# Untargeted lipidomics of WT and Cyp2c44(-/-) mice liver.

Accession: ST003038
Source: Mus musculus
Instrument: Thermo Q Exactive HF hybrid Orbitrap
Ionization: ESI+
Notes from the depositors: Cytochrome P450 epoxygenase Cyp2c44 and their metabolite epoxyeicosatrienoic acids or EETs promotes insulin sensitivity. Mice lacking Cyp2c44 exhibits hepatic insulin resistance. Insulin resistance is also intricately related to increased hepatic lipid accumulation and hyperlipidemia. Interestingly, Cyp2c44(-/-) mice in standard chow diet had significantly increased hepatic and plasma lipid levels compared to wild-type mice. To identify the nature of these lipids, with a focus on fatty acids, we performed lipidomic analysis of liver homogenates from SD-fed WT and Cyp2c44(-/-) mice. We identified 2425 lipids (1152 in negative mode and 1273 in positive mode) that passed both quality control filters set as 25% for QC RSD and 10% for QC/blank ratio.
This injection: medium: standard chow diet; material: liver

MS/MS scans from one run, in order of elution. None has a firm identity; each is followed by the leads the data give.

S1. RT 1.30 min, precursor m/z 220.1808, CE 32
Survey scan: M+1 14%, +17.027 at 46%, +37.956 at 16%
STRONG (above 40% of base peak) | 220.181 [precursor],149.107 [C9H13N2+ (C4H9N lost)]
MEDIUM (10-40%) | 72.081 [C4H10N+]
WEAK (below 10%) | 82.945
Interpretation: Tentative composition C13H22N3+.

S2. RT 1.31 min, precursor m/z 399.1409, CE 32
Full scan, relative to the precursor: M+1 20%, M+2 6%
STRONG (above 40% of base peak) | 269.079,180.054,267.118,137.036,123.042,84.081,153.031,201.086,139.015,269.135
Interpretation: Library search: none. No formula scored well. Fragments with one fitting formula: 84.081 C5H10N+.

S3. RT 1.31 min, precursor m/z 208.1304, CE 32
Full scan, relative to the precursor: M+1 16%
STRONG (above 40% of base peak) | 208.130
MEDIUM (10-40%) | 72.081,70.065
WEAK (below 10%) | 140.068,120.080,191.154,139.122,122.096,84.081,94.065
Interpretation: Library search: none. No formula scored well. Precursor loses C5H8 to 140.068. Fragments with one fitting formula: 139.122 C8H15N2+, 84.081 C5H10N+, 72.081 C4H10N+, 70.065 C4H8N+.

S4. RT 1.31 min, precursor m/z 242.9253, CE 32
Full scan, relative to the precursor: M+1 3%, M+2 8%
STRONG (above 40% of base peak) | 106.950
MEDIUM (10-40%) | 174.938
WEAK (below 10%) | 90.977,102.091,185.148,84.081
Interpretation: Reads as inorganic or metal-containing ion.

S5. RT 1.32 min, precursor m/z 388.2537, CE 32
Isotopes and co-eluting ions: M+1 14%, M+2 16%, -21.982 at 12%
STRONG (above 40% of base peak) | 371.227 [C16H35O9+ (NH3 lost)],89.060 [C4H9O2+ (piece *CCOCCO)],133.086 [C6H13O3+ (piece *CCOCCOCCO)]
MEDIUM (10-40%) | 388.253 [precursor],177.112 [C8H17O4+ (piece *CCOCCOCCOCCO)]
WEAK (below 10%) | 84.081
Interpretation: [M+NH4]+ of C16H34O9, probably Octaethylene glycol, OCCOCCOCCOCCOCCOCCOCCOCCO. Class: Organooxygen compounds.
Candidates for C16H34O9 [M+NH4]+, with the chance of each: Octaethylene glycol, OCCOCCOCCOCCOCCOCCOCCOCCO: 0.90; something else: 0.10

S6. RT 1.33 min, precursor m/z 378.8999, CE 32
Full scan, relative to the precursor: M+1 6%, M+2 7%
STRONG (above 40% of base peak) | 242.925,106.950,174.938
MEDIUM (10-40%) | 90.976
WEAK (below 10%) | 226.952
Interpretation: Reads as inorganic or metal-containing ion.

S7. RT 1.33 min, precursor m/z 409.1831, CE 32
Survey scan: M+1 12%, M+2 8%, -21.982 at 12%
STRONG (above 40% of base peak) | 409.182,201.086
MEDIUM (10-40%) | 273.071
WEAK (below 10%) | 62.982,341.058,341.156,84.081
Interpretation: Composition C16H34KO9+; not identified further. Another ion of the same compound would help confirm this.

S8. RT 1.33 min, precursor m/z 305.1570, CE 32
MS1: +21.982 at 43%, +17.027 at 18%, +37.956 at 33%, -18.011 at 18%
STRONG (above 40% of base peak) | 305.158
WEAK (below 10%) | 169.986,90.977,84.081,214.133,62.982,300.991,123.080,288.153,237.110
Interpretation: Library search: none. No formula scored well. Fragments with one fitting formula: 84.081 C5H10N+.

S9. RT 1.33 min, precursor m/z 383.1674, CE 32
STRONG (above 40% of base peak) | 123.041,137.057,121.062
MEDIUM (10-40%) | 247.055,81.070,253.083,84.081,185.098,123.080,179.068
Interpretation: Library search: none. No formula scored well. Fragments with one fitting formula: 84.081 C5H10N+, 81.070 C6H9+. The spectrum may be mixed.

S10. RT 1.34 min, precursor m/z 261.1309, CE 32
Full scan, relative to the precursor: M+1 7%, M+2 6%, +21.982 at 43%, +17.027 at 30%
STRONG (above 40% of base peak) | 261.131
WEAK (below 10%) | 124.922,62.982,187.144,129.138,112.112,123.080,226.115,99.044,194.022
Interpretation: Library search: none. No formula scored well. Fragments with one fitting formula: 129.138 C7H17N2+, 112.112 C7H14N+.

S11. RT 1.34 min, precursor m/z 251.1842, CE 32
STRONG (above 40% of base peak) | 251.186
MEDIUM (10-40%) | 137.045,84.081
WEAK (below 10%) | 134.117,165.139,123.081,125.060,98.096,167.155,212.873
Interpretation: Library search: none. No formula scored well. Fragments with one fitting formula: 167.155 C10H19N2+, 98.096 C6H12N+, 84.081 C5H10N+. The spectrum may be mixed.

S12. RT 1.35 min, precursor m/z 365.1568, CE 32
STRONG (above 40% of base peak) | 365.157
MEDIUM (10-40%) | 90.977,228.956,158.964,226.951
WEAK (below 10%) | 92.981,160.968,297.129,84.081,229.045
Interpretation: Tentative composition C14H30KO8+. Another ion of the same compound would help confirm this. The spectrum may be mixed.

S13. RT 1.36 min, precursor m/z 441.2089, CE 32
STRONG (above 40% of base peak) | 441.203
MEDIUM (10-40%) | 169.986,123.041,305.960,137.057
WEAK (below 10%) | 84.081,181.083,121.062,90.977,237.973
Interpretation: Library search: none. No formula scored well. Fragments with one fitting formula: 84.081 C5H10N+. The spectrum may be mixed.

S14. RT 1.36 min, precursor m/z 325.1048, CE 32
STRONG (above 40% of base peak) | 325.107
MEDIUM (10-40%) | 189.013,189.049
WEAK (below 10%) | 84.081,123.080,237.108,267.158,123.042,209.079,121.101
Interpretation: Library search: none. No formula scored well. Fragments with one fitting formula: 84.081 C5H10N+. The spectrum may be mixed.

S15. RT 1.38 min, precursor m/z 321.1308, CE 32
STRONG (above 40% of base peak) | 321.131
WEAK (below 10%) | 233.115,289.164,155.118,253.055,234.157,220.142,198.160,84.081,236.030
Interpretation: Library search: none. No formula scored well. Fragments with one fitting formula: 155.118 C8H15N2O+, 84.081 C5H10N+. The spectrum may be mixed.

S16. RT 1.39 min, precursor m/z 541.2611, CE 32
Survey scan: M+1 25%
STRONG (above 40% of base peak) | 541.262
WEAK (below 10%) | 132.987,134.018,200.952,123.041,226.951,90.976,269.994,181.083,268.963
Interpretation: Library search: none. No formula scored well.

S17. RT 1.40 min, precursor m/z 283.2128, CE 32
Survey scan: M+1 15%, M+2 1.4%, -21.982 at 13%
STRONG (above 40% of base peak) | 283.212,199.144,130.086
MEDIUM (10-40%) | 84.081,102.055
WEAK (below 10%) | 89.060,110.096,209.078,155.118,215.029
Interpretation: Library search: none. Tentative formulas, best first: C14H27N4O2+ (88% of fragment height). Fragments with one fitting formula: 110.096 C7H12N+, 102.055 C4H8NO2+, 84.081 C5H10N+.

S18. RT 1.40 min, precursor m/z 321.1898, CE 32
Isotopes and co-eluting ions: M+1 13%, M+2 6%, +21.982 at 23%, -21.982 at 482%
STRONG (above 40% of base peak) | 321.189 [precursor]
WEAK (below 10%) | 289.163 [C13H22N4NaO2+ (CH4O lost)],220.142 [C10H19N3NaO+],234.157 [C11H21N3NaO+ (C3H5NO2 lost)],155.118 [C8H15N2O+],198.159 [C10H20N3O+],233.114 [C12H18NaO3+ (C2H8N4 lost)],253.055,238.152 [C10H21N3NaO2+ (C4H5NO lost)],84.081 [C5H10N+]
Interpretation: Tentative composition C14H26N4NaO3+.

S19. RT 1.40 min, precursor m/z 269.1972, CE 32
STRONG (above 40% of base peak) | 269.197 [precursor],155.118 [C8H15N2O+]
MEDIUM (10-40%) | 137.046 [C5H5N4O+],84.081 [C5H10N+],198.160 [C10H20N3O+ (C3H5NO lost)],184.144 [C9H18N3O+ (C4H7NO lost)],113.071 [C5H9N2O+]
WEAK (below 10%) | 181.134 [C10H17N2O+ (C3H8N2O lost)],153.102 [C8H13N2O+],165.090 [C10H13O2+]
Interpretation: Tentative composition C13H25N4O2+. Another ion of the same compound would help confirm this. The spectrum may be mixed.

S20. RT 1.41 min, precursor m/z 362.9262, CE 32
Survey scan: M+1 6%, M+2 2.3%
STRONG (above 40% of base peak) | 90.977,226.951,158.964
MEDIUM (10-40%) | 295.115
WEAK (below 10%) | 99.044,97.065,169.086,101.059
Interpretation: Reads as inorganic or metal-containing ion.

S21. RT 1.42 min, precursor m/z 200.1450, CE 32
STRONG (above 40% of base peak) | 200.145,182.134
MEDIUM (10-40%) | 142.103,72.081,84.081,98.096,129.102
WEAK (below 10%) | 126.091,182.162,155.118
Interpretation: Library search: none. No formula scored well. Precursor loses H2O to 182.134. Fragments with one fitting formula: 98.096 C6H12N+, 84.081 C5H10N+, 72.081 C4H10N+. The spectrum may be mixed.

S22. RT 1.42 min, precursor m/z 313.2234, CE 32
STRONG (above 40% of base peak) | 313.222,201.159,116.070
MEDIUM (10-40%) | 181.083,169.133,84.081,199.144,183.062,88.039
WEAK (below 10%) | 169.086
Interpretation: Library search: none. No formula scored well. Fragments with one fitting formula: 116.070 C5H10NO2+, 88.039 C3H6NO2+, 84.081 C5H10N+. The spectrum may be mixed.

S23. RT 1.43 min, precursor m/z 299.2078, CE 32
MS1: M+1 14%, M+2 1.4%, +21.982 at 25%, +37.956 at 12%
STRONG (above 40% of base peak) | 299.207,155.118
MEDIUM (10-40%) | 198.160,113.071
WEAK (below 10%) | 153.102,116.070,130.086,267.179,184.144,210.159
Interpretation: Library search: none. Tentative formulas, best first: C14H27N4O3+ (88% of fragment height). Top candidate: [M+H]+ of C14H26N4O3. If C14H27N4O3+: assigned ions: 210.159 C11H20N3O+, 198.160 C10H20N3O+, 184.144 C9H18N3O+, 155.118 C8H15N2O+, 153.102 C8H13N2O+, 130.086 C6H12NO2+, 116.070 C5H10NO2+, 113.071 C5H9N2O+.

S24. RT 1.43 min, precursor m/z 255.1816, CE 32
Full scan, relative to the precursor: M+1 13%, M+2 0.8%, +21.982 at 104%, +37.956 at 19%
STRONG (above 40% of base peak) | 255.181 [precursor]
MEDIUM (10-40%) | 155.118 [C8H15N2O+],113.071 [C5H9N2O+]
Interpretation: C12H23N4O2+; most likely C12H22N4O2 as [M+H]+. No structure assigned.
Candidates for C12H22N4O2 [M+H]+, with the chance of each: O=C1NCCCN1CCCCN1CCCNC1=O (in silico): 0.14; CN1CCN(CCCCN2CCN(C)C2=O)C1=O (in silico): 0.03; something else: 0.83

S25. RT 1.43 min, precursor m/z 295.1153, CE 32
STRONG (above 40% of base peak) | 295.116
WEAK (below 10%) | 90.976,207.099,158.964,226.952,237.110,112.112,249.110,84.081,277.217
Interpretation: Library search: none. No formula scored well. Fragments with one fitting formula: 112.112 C7H14N+, 84.081 C5H10N+. The spectrum may be mixed.

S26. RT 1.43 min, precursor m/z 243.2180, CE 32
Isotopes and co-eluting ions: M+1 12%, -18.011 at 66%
STRONG (above 40% of base peak) | 155.118 [C8H15N2O+ (C4H12N2 lost)],243.218 [precursor],84.081 [C5H10N+]
MEDIUM (10-40%) | 86.060 [C4H8NO+],97.065 [C6H9O+],169.133 [C9H17N2O+ (C3H10N2 lost)],225.207 [C12H25N4+ (H2O lost)]
WEAK (below 10%) | 98.096 [C6H12N+],112.112 [C7H14N+],106.950
Interpretation: Tentative composition C12H27N4O+.
Candidates for C12H26N4O [M+H]+, with the chance of each: O=C1CNCCCNCCCCNCCCN1 (in silico): 0.09; O=CN1CCCNCCCNCCNCCC1 (in silico): 0.03; something else: 0.88

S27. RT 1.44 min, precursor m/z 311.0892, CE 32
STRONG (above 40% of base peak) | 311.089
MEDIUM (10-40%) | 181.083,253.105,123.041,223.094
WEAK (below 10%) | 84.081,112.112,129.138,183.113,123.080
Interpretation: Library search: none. No formula scored well. Fragments with one fitting formula: 129.138 C7H17N2+, 112.112 C7H14N+, 84.081 C5H10N+. The spectrum may be mixed.

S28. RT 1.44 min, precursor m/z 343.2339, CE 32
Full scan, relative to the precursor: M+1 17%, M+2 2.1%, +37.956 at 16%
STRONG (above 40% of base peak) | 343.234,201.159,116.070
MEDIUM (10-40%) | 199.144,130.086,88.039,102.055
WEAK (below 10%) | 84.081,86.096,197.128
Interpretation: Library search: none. Tentative formulas, best first: C16H31N4O4+ (100% of fragment height). Fragments with one fitting formula: 116.070 C5H10NO2+, 102.055 C4H8NO2+, 88.039 C3H6NO2+, 86.096 C5H12N+, 84.081 C5H10N+.

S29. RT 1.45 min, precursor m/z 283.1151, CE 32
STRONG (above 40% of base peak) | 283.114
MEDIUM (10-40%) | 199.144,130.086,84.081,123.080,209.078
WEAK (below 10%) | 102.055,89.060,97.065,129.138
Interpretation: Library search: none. No formula scored well. Fragments with one fitting formula: 129.138 C7H17N2+, 102.055 C4H8NO2+, 89.060 C4H9O2+, 84.081 C5H10N+. The spectrum may be mixed.

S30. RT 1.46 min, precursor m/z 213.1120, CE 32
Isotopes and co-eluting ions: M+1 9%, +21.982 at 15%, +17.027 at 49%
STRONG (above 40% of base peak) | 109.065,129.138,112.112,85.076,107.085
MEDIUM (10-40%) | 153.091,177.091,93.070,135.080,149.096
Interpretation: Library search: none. No formula scored well. Precursor loses 2 H2O to 177.091, C2H4O2 to 153.091, CH2O2 + H2O to 149.096. Fragments with one fitting formula: 107.085 C8H11+, 93.070 C7H9+, 85.076 C4H9N2+.

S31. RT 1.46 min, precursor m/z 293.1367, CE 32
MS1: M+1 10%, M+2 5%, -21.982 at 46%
STRONG (above 40% of base peak) | 293.136 [precursor]
WEAK (below 10%) | 137.046 [C5H5N4O+],235.094 [C9H16KN4O+ (C3H6O lost)],191.104 [C10H13N3O+•],123.080,97.065 [C6H9O+],84.080 [C5H10N+],109.064 [C7H9O+],131.069,59.049 [C3H7O+]
Interpretation: Tentative composition C12H22KN4O2+. Another ion of the same compound would help confirm this.

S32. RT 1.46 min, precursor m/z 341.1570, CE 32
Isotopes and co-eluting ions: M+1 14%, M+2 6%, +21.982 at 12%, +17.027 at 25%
STRONG (above 40% of base peak) | 341.158 [precursor]
MEDIUM (10-40%) | 209.078 [C9H14NaO4+]
WEAK (below 10%) | 183.063 [C7H12NaO4+],181.083 [C8H14NaO3+],97.065 [C6H9O+],123.080,109.065 [C7H9O+],123.041 [C5H8NaO2+],323.149,197.079 [C8H14NaO4+]
Interpretation: C15H26NaO7+; most likely C15H26O7 as [M+Na]+. No structure assigned.

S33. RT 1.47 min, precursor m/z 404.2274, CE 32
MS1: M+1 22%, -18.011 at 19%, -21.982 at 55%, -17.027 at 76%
STRONG (above 40% of base peak) | 97.065 [C6H9O+],404.227 [precursor],169.086 [C9H13O3+],115.075 [C6H11O2+],387.206,109.065 [C7H9O+],369.194,123.080,101.059 [C5H9O2+]
MEDIUM (10-40%) | 99.044 [C5H7O2+]
Interpretation: C19H34NO8+; most likely C19H30O8 as [M+NH4]+. No structure assigned.

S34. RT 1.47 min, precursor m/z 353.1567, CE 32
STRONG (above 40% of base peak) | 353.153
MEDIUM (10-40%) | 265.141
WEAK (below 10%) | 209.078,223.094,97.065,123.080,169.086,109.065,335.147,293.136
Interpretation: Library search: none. No formula scored well. Precursor loses H2O to 335.147. The spectrum may be mixed.
